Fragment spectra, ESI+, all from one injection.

{"spectrum": "F1", "precursor": 111.0443, "productMz": [83.050, 111.044], "I": [1000, 233], "ion": ["C5H7O+", "C6H7O2+ (precursor)"]}
Annotation: Ion C6H7O2+, likely [M+H]+ of C6H6O2; structure open. Confidence 0.80. Retention 3.4 min.
Chance of each structure for C6H6O2 [M+H]+: Hydroquinone, Oc1ccc(O)cc1 0.09; Resorcinol, Oc1cccc(O)c1 0.06; Catechol, Oc1ccccc1O 0.06; 5-Methylfurfural, Cc1ccc(C=O)o1 0.04; something else 0.75

{"spectrum": "F2", "precursor": 210.1124, "productMz": [70.066, 81.071, 88.076, 95.086, 100.076, 109.102, 123.011, 134.060, 148.076, 150.091, 151.038, 151.076, 151.148, 152.071, 164.107, 166.946, 174.092, 184.957, 192.051, 192.102, 194.940, 210.112], "I": [28, 19, 88, 40, 20, 16, 108, 63, 20, 247, 21, 20, 17, 146, 23, 17, 16, 17, 16, 64, 25, 1000], "ion": ["C4H8N+", "C6H9+", "C4H10NO+", "C7H11+", "C5H10NO+", "C8H13+", "", "C8H8NO+", "C9H10NO+", "C9H12NO+", "", "C9H11O2+", "", "C8H10NO2+", "C10H14NO+", "", "C11H12NO+", "", "", "C11H14NO2+", "", "C11H16NO3+ (precursor)"]}
Annotation: Ion C11H16NO3+, likely [M+H]+ of C11H15NO3; structure open. Confidence 0.84. Retention 4.1 min.
Chance of each structure for C11H15NO3 [M+H]+: CC(=O)CC(C)Nc1ccc(O)c(O)c1 (in silico) 0.11; CC(=O)CC(C)Nc1cc(O)ccc1O (in silico) 0.03; something else 0.86

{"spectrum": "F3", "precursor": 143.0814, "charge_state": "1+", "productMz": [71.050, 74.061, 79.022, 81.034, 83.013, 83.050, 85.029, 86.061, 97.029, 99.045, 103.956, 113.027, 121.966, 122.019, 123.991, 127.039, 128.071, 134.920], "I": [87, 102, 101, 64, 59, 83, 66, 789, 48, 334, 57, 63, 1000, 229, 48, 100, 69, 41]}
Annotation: Ion formula C6H11N2O2+; adduct and structure open. Some main peaks are unassigned, so the spectrum may be mixed. Retention 2.2 min.

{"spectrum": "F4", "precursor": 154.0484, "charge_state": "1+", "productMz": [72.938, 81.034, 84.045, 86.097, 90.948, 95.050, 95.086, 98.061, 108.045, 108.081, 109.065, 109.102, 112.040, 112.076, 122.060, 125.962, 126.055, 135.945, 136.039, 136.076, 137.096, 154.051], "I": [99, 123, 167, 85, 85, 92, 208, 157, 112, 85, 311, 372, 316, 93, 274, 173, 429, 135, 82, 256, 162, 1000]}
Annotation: Ion C7H8NO3+, likely [M+H]+ of C7H7NO3; structure open. Retention 3.0 min.

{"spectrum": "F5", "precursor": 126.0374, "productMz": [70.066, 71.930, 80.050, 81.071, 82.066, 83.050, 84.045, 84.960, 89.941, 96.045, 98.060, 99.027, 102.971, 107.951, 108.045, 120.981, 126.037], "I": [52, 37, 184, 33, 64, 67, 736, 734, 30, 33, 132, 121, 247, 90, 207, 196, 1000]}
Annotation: Precursor loses HCN to 99.027. Retention 3.3 min.

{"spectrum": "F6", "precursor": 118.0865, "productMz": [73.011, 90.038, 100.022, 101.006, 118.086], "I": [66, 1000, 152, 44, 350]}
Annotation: Ion formula probably C5H12NO2+. Possibly formed in the source. Some main peaks are unassigned, so the spectrum may be mixed. Retention 4.3 min.

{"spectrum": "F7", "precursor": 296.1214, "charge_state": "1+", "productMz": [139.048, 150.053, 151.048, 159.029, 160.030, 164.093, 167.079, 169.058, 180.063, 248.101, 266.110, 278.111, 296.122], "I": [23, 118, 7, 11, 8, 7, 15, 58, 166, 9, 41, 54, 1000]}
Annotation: Precursor loses H2O to 278.111. Formula candidates: C11H19N3NaO5+ (77% of fragment height). Retention 2.0 min.

{"spectrum": "F8", "precursor": 102.0554, "productMz": [74.024, 74.061, 74.097, 77.941, 78.998, 79.018, 83.010, 84.045, 85.029, 97.008, 102.055], "I": [46, 63, 11, 6, 19, 7, 8, 61, 36, 139, 1000], "ion": ["C2H4NO2+", "C3H8NO+", "", "", "", "", "", "C4H6NO+", "C4H5O2+", "", "C4H8NO2+ (precursor)"]}
Annotation: Ion formula probably C4H8NO2+. Confidence 0.51. Retention 2.8 min.

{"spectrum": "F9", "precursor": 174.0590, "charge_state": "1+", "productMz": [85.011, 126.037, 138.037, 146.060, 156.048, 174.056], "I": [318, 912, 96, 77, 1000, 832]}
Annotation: Precursor loses H2O to 156.048. Retention 4.4 min.

{"spectrum": "F10", "precursor": 172.0402, "productMz": [70.066, 79.022, 84.045, 88.076, 102.055, 108.042, 112.076, 126.055, 126.091, 127.039, 130.086, 148.977, 154.050, 154.086, 172.040], "I": [71, 83, 310, 51, 225, 1000, 108, 119, 62, 68, 72, 57, 120, 62, 649], "ion": ["C4H8N+", "C2H7OS+", "C4H6NO+", "C4H10NO+", "C4H8NO2+", "C4H7NNaO+", "", "", "", "", "", "", "", "", "C5H11NNaO2S+ (precursor)"]}
Annotation: Ion formula probably C5H11NNaO2S+. Another ion of the same compound would help confirm this. Confidence 0.71. Retention 1.8 min.

{"spectrum": "F11", "precursor": 274.1871, "charge_state": "1+", "productMz": [70.066, 72.081, 73.029, 85.029, 97.029, 116.071, 118.087, 127.039, 143.019, 145.016, 156.042, 157.046, 157.108, 158.093, 161.030, 163.027, 175.119, 184.050, 203.103, 223.067, 257.161, 274.187], "I": [709, 210, 250, 357, 164, 101, 232, 97, 108, 148, 352, 324, 187, 104, 104, 122, 455, 151, 122, 98, 133, 1000], "ion": ["C4H8N+", "C4H10N+", "C3H5O2+", "C4H5O2+", "C5H5O2+", "C5H10NO2+", "C5H12NO2+", "C6H7O3+", "", "", "", "", "C6H13N4O+", "C6H12N3O2+", "", "", "C6H15N4O2+", "", "", "", "C11H21N4O3+", "C11H24N5O3+ (precursor)"]}
Annotation: Ion C11H24N5O3+, likely [M+H]+ of C11H23N5O3; structure open. Likely class: Carboxylic acids and derivatives. A better scan would help confirm this. Confidence 0.90. Retention 1.1 min.
Chance of each structure for C11H23N5O3 [M+H]+: Arg-Val, CC(C)C(NC(=O)C(N)CCCNC(=N)N)C(=O)O 0.18; something else 0.82

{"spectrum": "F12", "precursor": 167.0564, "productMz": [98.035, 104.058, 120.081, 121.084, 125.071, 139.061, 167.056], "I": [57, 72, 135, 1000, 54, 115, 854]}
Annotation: Ion formula probably C6H7N4O2+. This spectrum alone may not be enough to confirm it. Retention 3.5 min.

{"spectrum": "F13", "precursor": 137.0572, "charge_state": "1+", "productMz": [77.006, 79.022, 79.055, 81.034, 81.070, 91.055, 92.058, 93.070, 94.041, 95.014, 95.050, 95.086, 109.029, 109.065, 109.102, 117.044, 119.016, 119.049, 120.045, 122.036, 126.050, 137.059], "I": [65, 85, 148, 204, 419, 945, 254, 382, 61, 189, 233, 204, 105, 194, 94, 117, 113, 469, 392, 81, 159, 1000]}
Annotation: Ion formula C6H10NaO2+; adduct and structure open. Another ion of the same compound would help confirm this. Retention 4.7 min.

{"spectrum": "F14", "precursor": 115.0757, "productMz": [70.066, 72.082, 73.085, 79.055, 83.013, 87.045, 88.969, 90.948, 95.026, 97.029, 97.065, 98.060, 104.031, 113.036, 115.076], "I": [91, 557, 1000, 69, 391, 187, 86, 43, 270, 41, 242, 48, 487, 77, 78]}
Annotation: Ion formula C6H11O2+; adduct and structure open. A better scan would help confirm this. Some main peaks are unassigned, so the spectrum may be mixed. Retention 4.7 min.

{"spectrum": "F15", "precursor": 113.0712, "charge_state": "1+", "productMz": [70.029, 71.050, 71.930, 71.941, 72.045, 85.077, 89.951, 95.013, 95.050, 96.008, 96.081, 113.071], "I": [67, 92, 76, 64, 137, 326, 14, 72, 71, 41, 18, 1000], "ion": ["C3H4NO+", "C4H7O+", "", "", "C3H6NO+", "C4H9N2+", "", "", "", "", "", "C5H9N2O+ (precursor)"]}
Annotation: Ion formula probably C5H9N2O+. Confidence 0.81. Retention 3.2 min.

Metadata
Source: Streptomyces scabies
MS platform: Q Exactive
Genotype: wild type
Medium: OBA
Extract: methanol
Project: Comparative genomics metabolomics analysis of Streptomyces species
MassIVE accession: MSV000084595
